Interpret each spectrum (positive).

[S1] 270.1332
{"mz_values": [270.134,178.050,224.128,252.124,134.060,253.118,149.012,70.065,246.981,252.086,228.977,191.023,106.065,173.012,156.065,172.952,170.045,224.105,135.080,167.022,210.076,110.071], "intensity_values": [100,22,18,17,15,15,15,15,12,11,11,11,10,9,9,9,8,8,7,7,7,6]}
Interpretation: Neutral losses: CH2O2 to 224.128. Candidate ion formulas, none certain: C13H20NO5+ (40% of fragment height). Top candidate: [M+H]+ of C13H19NO5. If C13H20NO5+: peaks explained: 252.124 C13H18NO4+, 224.128 C12H18NO3+, 210.076 C10H12NO4+, 170.045 C7H8NO4+, 156.065 C7H10NO3+, 135.080 C9H11O+, 134.060 C8H8NO+, 106.065 C7H8N+, 70.065 C4H8N+. Observed at 0.5 min.

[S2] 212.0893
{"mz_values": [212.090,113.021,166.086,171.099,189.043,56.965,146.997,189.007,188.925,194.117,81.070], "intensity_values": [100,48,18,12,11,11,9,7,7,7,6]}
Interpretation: Best ion formula, uncertain: C8H15NNaO4+. A better scan would help confirm this. Observed at 1.4 min.

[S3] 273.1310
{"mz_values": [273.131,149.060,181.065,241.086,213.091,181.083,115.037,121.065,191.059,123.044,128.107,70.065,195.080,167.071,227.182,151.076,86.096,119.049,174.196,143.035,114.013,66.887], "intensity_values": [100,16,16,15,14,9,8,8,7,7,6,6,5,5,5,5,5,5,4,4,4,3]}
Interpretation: By mass alone: 128.107 C7H14NO+, 121.065 C8H9O+, 86.096 C5H12N+, 70.065 C4H8N+. Often a marker: 86.096 (leucine or isoleucine immonium), 70.065 (proline immonium); isomers are possible. Observed at 0.6 min.

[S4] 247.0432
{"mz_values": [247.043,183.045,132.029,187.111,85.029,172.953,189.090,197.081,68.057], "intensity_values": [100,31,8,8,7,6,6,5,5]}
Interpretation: Ion formula C8H16NaO3S2+; adduct and structure open. Another ion of the same compound would help confirm this. Observed at 1.7 min.

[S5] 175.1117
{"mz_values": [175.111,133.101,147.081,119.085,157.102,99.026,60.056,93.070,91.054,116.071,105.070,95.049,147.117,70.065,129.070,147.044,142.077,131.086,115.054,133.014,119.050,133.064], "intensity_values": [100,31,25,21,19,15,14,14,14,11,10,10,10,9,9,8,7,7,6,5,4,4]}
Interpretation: Neutral losses: H2O to 157.102, CO to 147.117, C2H4 to 147.081, C2H2O to 133.101. By mass alone: 157.102 C12H13+, 147.117 C11H15+, 133.101 C10H13+, 131.086 C10H11+, 129.070 C10H9+, 119.085 C9H11+, 115.054 C9H7+, 105.070 C8H9+, 95.049 C6H7O+, 93.070 C7H9+, 91.054 C7H7+. Often a marker: 91.054 (benzyl or tropylium); isomers are possible. Observed at 2.0 min.

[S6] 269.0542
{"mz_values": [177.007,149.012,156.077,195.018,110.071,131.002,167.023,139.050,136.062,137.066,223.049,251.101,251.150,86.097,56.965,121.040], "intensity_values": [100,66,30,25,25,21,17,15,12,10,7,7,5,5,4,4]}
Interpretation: Reads as metal adduct ion. Observed at 0.3 min.

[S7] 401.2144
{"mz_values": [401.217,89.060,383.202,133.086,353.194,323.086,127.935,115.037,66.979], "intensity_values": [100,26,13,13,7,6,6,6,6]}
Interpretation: By mass alone: 133.086 C6H13O3+, 89.060 C4H9O2+. Often a marker: 133.086 (polyethylene glycol unit), 89.060 (polyethylene glycol unit); isomers are possible. Observed at 2.2 min.

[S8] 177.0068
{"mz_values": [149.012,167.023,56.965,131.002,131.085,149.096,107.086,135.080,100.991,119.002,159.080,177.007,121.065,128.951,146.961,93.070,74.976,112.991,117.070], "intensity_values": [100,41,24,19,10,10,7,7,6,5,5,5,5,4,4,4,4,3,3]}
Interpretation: Probably not a sample metabolite as such: calcium adduct ion, CaC4H9O5+. Observed at 1.6 min.

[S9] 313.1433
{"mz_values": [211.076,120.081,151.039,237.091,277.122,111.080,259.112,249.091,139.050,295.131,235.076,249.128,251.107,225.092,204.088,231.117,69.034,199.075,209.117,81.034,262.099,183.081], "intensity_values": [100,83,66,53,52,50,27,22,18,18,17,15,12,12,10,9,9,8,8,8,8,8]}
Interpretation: Neutral losses: 2 H2O to 277.122, 3 H2O to 259.112, CH2O2 + H2O to 249.128. By mass alone: 139.050 C6H7N2O2+, 120.081 C8H10N+, 111.080 C7H11O+, 81.034 C5H5O+, 69.034 C4H5O+. Often a marker: 120.081 (phenylalanine immonium); isomers are possible. Observed at 2.7 min.

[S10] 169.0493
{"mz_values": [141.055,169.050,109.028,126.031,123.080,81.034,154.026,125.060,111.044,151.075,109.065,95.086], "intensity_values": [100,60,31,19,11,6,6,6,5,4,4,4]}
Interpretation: Likely formula C8H8O4 ([M+H]+, ion C8H9O4+). Observed at 1.2 min.
Chance of each structure for C8H8O4 [M+H]+: 2,6-Dimethoxyquinone, COC1=CC(=O)C=C(OC)C1=O: 0.30 | 2,5-Dimethoxy-1,4-benzoquinone, COC1=CC(=O)C(OC)=CC1=O: 0.17 | 4,5-dimethoxycyclohexa-3,5-diene-1,2-dione, COC1=CC(=O)C(=O)C=C1OC: 0.09 | 3,5-dimethoxycyclohexa-3,5-diene-1,2-dione, COC1=CC(=O)C(=O)C(OC)=C1: 0.05 | something else: 0.39
Assigned peaks: 169.050: C8H9O4+ precursor | 141.055: C7H9O3+ (loss of CO) | 126.031: C6H6O3+• | 125.060: C7H9O2+ (loss of CO2) | 111.044: C6H7O2+ (loss of C2H2O2) | 109.028: C6H5O2+ (loss of C2H4O2) | 81.034: C5H5O+ (loss of C3H4O3)

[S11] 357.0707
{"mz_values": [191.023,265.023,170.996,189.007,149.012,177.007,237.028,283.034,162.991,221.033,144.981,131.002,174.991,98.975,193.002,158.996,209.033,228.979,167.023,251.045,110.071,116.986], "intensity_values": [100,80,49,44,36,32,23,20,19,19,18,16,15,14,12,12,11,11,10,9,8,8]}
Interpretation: Reads as metal adduct ion. Observed at 0.3 min.

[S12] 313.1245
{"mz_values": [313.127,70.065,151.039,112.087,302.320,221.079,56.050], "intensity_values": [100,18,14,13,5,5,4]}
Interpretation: By mass alone: 112.087 C5H10N3+, 70.065 C4H8N+. Often a marker: 70.065 (proline immonium); isomers are possible. Observed at 1.0 min.

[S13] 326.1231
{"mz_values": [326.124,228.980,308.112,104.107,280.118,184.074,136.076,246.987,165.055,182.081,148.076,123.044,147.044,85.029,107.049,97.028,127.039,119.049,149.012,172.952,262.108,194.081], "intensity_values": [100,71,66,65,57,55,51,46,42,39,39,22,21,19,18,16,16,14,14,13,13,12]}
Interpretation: Neutral losses: H2O to 308.112, CH2O2 to 280.118, CH2O2 + H2O to 262.108, C8H13NO5 to 123.044. By mass alone: 136.076 C8H10NO+, 127.039 C6H7O3+, 123.044 C7H7O2+, 107.049 C7H7O+, 104.107 C5H14NO+, 97.028 C5H5O2+, 85.029 C4H5O2+. Often a marker: 136.076 (tyrosine immonium), 104.107 (choline); isomers are possible. Observed at 0.4 min.

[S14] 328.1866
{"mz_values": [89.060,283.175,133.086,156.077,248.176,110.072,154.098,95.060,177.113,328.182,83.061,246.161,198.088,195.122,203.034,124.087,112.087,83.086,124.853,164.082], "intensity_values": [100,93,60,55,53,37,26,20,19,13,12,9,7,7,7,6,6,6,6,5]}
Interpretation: By mass alone: 156.077 C6H10N3O2+, 133.086 C6H13O3+, 124.087 C6H10N3+, 112.087 C5H10N3+, 110.072 C5H8N3+, 95.060 C5H7N2+, 89.060 C4H9O2+, 83.086 C6H11+, 83.061 C4H7N2+. Often a marker: 133.086 (polyethylene glycol unit), 110.072 (histidine immonium), 89.060 (polyethylene glycol unit); isomers are possible. Observed at 1.2 min.

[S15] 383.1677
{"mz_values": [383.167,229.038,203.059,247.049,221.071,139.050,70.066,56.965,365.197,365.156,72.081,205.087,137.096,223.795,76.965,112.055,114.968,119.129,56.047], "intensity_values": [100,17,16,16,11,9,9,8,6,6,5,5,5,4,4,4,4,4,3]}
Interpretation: Neutral losses: H2O to 365.156. By mass alone: 139.050 C6H7N2O2+, 137.096 C9H13O+, 119.129 C4H15N4+, 72.081 C4H10N+, 70.066 C4H8N+. Often a marker: 70.066 (proline immonium); isomers are possible. Observed at 2.3 min.

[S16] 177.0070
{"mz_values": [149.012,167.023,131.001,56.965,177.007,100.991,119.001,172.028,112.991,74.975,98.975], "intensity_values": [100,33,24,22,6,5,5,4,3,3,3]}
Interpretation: Probably not a sample metabolite as such: calcium adduct ion, CaC4H9O5+. Observed at 0.3 min.

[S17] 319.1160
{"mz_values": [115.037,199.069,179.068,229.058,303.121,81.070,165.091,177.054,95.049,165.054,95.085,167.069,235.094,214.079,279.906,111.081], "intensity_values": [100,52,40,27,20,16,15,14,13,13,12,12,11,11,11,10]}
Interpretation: By mass alone: 111.081 C7H11O+, 95.085 C7H11+, 95.049 C6H7O+, 81.070 C6H9+. Observed at 2.4 min.

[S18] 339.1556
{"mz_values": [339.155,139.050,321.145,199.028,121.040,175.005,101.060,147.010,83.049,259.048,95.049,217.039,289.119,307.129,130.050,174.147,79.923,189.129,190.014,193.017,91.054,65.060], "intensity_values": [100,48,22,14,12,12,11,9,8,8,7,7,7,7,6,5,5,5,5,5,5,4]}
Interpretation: Neutral losses: H2O to 321.145, CH4O to 307.129. By mass alone: 139.050 C6H7N2O2+, 130.050 C5H8NO3+, 101.060 C5H9O2+, 95.049 C6H7O+, 91.054 C7H7+, 83.049 C5H7O+. Candidate ion formulas, none certain: C16H23N2O6+ (55% of fragment height). Observed at 0.6 min.

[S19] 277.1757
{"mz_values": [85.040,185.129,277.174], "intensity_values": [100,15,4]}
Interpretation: Candidate ion formulas, none certain: C12H25N2O5+ (100% of fragment height). Top candidate: [M+H]+ of C12H24N2O5. If C12H25N2O5+: fragments: 185.129 C9H17N2O2+, 85.040 C3H5N2O+. Observed at 2.2 min.

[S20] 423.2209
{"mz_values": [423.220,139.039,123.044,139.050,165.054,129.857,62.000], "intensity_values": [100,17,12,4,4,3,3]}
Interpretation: Likely formula C17H36O10 ([M+Na]+, ion C17H36NaO10+). Another ion of the same compound would help confirm this. Observed at 2.2 min.
Assigned peaks: 423.220: C17H36NaO10+ precursor | 165.054: C9H9O3+ | 139.039: C7H7O3+ | 123.044: C7H7O2+

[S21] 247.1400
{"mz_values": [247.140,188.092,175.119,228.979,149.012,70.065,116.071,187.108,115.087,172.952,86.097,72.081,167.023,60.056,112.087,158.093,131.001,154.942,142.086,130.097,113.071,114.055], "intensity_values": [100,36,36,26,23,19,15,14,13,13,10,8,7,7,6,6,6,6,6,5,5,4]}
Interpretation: Likely formula C9H18N4O4 ([M+H]+, ion C9H19N4O4+). Class: Carboxylic acids and derivatives. Observed at 0.4 min.
Chance of each structure for C9H18N4O4 [M+H]+: CC(O)C(=O)NC(CCCNC(=N)N)C(=O)O (in silico): 0.19 | something else: 0.81
Assigned peaks: 247.140: C9H19N4O4+ precursor | 188.092: C8H14NO4+ (loss of CH5N3) | 187.108: C8H15N2O3+ (loss of CH4N2O) | 175.119: C6H15N4O2+ (loss of C3H4O2) | 158.093: C6H12N3O2+ (loss of C3H7NO2) | 142.086: C7H12NO2+ (loss of C2H7N3O2) | 130.097: C5H12N3O+ (loss of C4H7NO3) | 116.071: C5H10NO2+ (loss of C4H9N3O2) | 115.087: C5H11N2O+ (loss of C4H8N2O3) | 114.055: C5H8NO2+ (loss of C4H11N3O2) | 113.071: C5H9N2O+ (loss of C4H10N2O3) | 112.087: C5H10N3+ (loss of C4H9NO4) | 86.097: C5H12N+ (loss of C4H7N3O4) | 72.081: C4H10N+ (loss of C5H9N3O4) | 70.065: C4H8N+ (loss of C5H11N3O4)

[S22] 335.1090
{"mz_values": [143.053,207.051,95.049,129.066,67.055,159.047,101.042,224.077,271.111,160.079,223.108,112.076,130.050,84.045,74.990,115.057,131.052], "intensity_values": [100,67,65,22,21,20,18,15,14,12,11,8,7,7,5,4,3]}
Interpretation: Best ion formula, uncertain: C13H23N2O4S2+. Another ion of the same compound would help confirm this. Observed at 0.7 min.
Assigned peaks: 271.111: C12H19N2O3S+ (loss of CH4OS) | 224.077: C8H18NO2S2+ (loss of C5H5NO2) | 223.108: C11H15N2O3+ (loss of C2H8OS2) | 207.051: C8H15O2S2+ (loss of C5H8N2O2) | 160.079: C7H14NOS+ (loss of C6H9NO3S) | 159.047: C7H11O2S+ (loss of C6H12N2O2S) | 143.053: C7H11OS+ (loss of C6H12N2O3S) | 130.050: C5H8NO3+ | 129.066: C5H9N2O2+ | 115.057: C6H11S+ | 112.076: C6H10NO+ | 101.042: C5H9S+ | 95.049: C6H7O+ | 84.045: C4H6NO+ | 74.990: C2H3OS+ | 67.055: C5H7+

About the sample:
Organism or sample type: Homo sapiens
Mass spectrometer: Q Exactive
Method: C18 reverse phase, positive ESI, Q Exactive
Material: skin swab
Extract: ethanol-water (1:1)
Clinical group: Staphylococcus aureus device infection
Treatment: bacteriophage therapy with antibiotics
Time: day 16
Study: Bacteriophage
Keywords: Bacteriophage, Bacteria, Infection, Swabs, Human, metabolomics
